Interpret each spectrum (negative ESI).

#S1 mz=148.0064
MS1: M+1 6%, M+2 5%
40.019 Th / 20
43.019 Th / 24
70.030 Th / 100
Ion C4H6NO3S-, likely [M-H]- of C4H7NO3S; structure open. Retention time: 193 s. Energy setting: 30.
Peaks:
- 40.019 C2H2N-
- 43.019 C2H3O-
- 70.030 C3H4NO- (CH2O2S lost)

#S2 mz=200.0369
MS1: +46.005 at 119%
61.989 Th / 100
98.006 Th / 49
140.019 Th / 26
Best ion formula, uncertain: C8H10NO3S-. Retention time: 198 s. Energy setting: 30.
Peaks:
- 98.006 C4H4NS-
- 140.019 C6H6NOS- (C2H4O2 lost)

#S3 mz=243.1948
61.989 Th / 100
Best ion formula, uncertain: C14H27O3-. A better scan would help confirm this. Some main peaks are unassigned, so the spectrum may be mixed. The spectrum may be mixed. Retention time: 196 s. Energy setting: 30.

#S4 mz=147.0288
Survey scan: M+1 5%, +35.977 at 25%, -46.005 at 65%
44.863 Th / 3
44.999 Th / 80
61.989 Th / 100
The ion is C5H7O5-. A better scan would help confirm this. Some main peaks are unassigned, so the spectrum may be mixed. Retention time: 194 s. Energy setting: 30.

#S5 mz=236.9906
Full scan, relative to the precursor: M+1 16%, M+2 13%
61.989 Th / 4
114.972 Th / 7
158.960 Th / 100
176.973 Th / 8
Likely inorganic or metal-containing ion. Retention time: 199 s. Energy setting: 30.

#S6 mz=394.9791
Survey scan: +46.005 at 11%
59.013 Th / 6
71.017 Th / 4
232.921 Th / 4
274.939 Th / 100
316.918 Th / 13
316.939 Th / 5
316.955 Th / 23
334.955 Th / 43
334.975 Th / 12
Likely inorganic or metal-containing ion. A better scan would help confirm this. Retention time: 200 s. Energy setting: 30.

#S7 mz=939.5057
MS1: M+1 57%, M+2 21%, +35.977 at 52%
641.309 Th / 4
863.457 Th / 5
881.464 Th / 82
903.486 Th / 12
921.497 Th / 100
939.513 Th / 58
Precursor loses H2O to 921.497, 2 H2O to 903.486. Retention time: 191 s. Energy setting: 30.

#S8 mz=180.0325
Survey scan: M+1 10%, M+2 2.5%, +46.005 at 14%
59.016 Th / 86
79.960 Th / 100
Best ion formula, uncertain: C5H10NO4S-. A better scan would help confirm this. Some main peaks are unassigned, so the spectrum may be mixed. Retention time: 203 s. Energy setting: 30.

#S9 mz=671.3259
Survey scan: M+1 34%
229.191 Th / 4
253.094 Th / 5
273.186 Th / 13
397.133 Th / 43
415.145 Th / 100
Best ion formula, uncertain: C33H51O14-. Retention time: 209 s. Energy setting: 30.
Peaks:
- 253.094 C9H17O8-
- 273.186 C18H25O2-
- 397.133 C15H25O12-
- 415.145 C15H27O13-

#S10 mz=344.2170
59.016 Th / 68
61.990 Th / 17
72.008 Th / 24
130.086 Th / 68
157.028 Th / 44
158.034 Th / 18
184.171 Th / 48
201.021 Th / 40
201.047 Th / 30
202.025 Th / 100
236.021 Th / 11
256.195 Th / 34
The ion is C16H30N3O5-. A better scan would help confirm this. Some main peaks are unassigned, so the spectrum may be mixed. The spectrum may be mixed. Retention time: 191 s. Energy setting: 30.

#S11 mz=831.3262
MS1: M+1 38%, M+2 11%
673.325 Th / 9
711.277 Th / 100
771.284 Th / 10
Best ion formula, uncertain: C38H55O20-. A better scan would help confirm this. Retention time: 210 s. Energy setting: 30.

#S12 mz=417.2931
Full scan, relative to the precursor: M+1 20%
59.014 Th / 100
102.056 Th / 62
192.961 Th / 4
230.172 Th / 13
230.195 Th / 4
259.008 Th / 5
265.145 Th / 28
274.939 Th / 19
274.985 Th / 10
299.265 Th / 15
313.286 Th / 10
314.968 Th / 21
Fragments with one fitting formula: 102.056 C4H8NO2-, 59.014 C2H3O2-. Retention time: 202 s. Energy setting: 30.

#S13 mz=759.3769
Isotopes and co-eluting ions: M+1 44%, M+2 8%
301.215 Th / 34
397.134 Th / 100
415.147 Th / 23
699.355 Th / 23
Precursor loses C2H4O2 to 699.355. Candidate ion formulas, none certain: C37H59O16- 0.63. Top candidate: [M-H]- of C37H60O16. If C37H59O16-: fragments: 699.355 C35H55O14-, 397.134 C15H25O12-, 301.215 C20H29O2-. Retention time: 208 s. Energy setting: 30.

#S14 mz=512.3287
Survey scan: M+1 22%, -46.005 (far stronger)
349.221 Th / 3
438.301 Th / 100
Best ion formula, uncertain: C24H51NO8P-. This ion alone may not settle the call. Retention time: 194 s. Energy setting: 30.
Peaks:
- 438.301 C21H45NO6P- (C3H6O2 lost)

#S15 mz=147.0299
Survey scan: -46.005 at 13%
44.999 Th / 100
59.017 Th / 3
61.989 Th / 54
Best ion formula, uncertain: C5H7O5-. Retention time: 199 s. Energy setting: 30.
Peaks:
- 44.999 CHO2-

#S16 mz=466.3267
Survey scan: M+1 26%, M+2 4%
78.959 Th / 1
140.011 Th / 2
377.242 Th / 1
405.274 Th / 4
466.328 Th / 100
A weak lead: LPE O-18:0, C23H50NO6P, [M-H]-. Retention time: 192 s. Energy setting: 30.
Peaks:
- 78.959 O3P-
- 140.011 C2H7NO4P-
- 377.242 C19H38O5P- (C4H11NO lost)
- 405.274 C21H42O5P- (C2H7NO lost)
- 466.328 precursor

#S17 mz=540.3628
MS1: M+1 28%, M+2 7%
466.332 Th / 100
A weak lead: LPC O-16:0, C24H52NO6P, [M+CH3COO]-. Retention time: 192 s. Energy setting: 30.

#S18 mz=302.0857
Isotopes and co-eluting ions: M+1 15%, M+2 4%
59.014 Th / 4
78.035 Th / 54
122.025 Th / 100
Best ion formula, uncertain: C12H16NO8-. Retention time: 204 s. Energy setting: 30.
Peaks:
- 78.035 C5H4N-
- 122.025 C6H4NO2-
Possible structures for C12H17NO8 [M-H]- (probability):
- O=C(OC(O)C(O)C(O)C(O)C(O)CO)c1cccnc1 43%
- something else 57%

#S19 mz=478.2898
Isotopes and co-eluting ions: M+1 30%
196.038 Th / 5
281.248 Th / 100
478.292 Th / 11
A weak lead: LPE 18:1, C23H46NO7P, [M-H]-. Retention time: 191 s. Energy setting: 30.
Peaks:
- 281.248 C18H33O2-
- 478.292 precursor

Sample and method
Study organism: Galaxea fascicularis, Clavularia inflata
MS platform: ABI Sciex 6600 TripleTOF
Study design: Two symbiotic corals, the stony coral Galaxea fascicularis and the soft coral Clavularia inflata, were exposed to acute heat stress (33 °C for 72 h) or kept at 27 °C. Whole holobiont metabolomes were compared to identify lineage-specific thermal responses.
Time: 72 h
Treatment: control (27 °C)
Material: whole coral holobiont
Method: HILIC, negative mode
Project: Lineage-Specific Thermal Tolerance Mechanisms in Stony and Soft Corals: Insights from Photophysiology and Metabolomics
